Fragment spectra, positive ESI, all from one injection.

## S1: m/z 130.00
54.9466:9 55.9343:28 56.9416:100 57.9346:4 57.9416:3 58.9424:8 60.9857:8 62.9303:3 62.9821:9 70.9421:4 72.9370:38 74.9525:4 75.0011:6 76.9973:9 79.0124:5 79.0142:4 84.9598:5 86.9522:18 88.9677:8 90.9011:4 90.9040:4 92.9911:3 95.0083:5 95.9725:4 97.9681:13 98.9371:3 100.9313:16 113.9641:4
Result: Reads as inorganic or metal-containing ion. Elutes at 1400 s.

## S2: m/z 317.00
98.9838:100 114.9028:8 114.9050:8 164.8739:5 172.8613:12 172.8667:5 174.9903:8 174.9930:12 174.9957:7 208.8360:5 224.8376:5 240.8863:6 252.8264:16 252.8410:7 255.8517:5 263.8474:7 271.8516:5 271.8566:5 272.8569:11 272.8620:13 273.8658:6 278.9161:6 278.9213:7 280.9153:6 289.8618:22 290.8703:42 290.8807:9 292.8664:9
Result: Reads as inorganic or metal-containing ion. Elutes at 1399 s.

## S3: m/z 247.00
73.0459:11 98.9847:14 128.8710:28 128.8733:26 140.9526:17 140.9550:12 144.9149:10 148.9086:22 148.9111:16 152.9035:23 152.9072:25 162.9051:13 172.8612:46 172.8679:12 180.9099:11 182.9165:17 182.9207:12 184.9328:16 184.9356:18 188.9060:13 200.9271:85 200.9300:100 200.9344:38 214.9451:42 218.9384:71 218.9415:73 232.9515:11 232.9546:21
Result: Reads as inorganic or metal-containing ion. Elutes at 1399 s.

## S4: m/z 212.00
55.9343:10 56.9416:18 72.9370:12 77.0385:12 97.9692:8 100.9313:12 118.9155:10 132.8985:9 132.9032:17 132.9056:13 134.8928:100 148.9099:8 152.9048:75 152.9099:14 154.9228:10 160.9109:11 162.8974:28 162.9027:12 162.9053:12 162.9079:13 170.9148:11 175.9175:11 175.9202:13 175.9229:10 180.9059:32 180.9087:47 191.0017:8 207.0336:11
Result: Reads as inorganic or metal-containing ion. Elutes at 1400 s.

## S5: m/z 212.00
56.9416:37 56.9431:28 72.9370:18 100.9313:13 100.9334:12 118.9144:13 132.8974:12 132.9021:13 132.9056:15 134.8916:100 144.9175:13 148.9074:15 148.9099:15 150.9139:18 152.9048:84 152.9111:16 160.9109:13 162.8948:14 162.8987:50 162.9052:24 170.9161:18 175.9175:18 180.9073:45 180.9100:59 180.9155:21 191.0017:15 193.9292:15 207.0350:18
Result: Reads as inorganic or metal-containing ion. Elutes at 1399 s.

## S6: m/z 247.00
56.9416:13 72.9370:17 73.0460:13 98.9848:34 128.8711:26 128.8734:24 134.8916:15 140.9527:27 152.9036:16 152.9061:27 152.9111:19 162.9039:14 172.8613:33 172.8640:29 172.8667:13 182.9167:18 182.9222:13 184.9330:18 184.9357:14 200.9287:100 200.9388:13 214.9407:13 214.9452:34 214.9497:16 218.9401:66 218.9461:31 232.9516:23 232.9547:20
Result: Reads as inorganic or metal-containing ion. Elutes at 1399 s.

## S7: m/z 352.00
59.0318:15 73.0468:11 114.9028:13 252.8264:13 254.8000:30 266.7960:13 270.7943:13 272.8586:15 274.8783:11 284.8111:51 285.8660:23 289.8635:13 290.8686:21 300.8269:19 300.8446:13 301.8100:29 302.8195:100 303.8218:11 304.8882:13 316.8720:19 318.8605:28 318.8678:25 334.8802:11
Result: Reads as inorganic or metal-containing ion. Elutes at 1399 s.

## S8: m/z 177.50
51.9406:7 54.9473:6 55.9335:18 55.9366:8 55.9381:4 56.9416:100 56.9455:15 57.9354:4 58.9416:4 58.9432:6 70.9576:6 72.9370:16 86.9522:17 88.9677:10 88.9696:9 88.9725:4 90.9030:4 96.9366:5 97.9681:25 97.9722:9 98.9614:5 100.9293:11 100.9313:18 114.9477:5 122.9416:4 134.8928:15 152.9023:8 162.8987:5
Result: Reads as inorganic or metal-containing ion. Elutes at 1399 s.

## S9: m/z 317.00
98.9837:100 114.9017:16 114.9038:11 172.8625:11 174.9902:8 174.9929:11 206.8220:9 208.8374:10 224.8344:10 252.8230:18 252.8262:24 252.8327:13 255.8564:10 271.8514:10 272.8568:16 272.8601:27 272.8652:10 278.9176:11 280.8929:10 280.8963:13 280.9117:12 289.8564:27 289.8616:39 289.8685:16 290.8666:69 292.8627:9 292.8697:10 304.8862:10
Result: Reads as inorganic or metal-containing ion. Elutes at 1399 s.

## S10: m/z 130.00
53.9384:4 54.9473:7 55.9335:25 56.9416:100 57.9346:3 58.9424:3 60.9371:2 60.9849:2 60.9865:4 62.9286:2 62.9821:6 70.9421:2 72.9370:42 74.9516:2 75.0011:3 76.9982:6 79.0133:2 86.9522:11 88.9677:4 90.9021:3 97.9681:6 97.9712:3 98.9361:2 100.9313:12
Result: Reads as inorganic or metal-containing ion. Elutes at 1399 s.

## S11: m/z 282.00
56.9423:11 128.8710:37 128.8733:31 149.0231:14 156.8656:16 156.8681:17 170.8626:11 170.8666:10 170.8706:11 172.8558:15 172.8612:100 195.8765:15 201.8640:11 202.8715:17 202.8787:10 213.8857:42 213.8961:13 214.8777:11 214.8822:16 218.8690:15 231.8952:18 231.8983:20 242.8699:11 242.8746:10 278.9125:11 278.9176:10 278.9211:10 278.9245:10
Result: Reads as inorganic or metal-containing ion. Elutes at 1399 s.

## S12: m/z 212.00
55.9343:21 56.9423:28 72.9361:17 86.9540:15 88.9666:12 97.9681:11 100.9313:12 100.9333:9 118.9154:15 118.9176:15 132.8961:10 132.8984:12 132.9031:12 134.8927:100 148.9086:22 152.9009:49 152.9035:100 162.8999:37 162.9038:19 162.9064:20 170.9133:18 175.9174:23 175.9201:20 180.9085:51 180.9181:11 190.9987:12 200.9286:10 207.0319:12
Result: Reads as inorganic or metal-containing ion. Elutes at 1399 s.

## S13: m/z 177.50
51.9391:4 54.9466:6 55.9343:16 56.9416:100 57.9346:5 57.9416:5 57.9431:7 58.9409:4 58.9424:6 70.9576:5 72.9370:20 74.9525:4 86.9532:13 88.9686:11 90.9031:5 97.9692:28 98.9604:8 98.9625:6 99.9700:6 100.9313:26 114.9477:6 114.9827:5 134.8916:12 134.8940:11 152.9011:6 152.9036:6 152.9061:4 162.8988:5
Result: Reads as inorganic or metal-containing ion. Elutes at 1400 s.

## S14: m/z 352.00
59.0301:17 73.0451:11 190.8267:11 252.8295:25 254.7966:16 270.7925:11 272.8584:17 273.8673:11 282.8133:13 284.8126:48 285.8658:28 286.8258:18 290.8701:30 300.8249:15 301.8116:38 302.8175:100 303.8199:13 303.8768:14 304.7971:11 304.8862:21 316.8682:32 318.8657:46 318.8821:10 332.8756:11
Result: Reads as inorganic or metal-containing ion. Elutes at 1399 s.

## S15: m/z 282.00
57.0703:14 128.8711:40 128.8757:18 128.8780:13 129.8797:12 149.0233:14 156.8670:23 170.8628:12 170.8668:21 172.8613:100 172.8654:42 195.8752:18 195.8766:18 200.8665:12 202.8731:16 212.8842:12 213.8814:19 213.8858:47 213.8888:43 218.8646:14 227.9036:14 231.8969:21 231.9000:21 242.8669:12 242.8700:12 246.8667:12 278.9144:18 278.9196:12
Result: Reads as inorganic or metal-containing ion. Elutes at 1399 s.

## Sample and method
Method: in-house method, reversed-phase LC-HRMS
Run type: blank
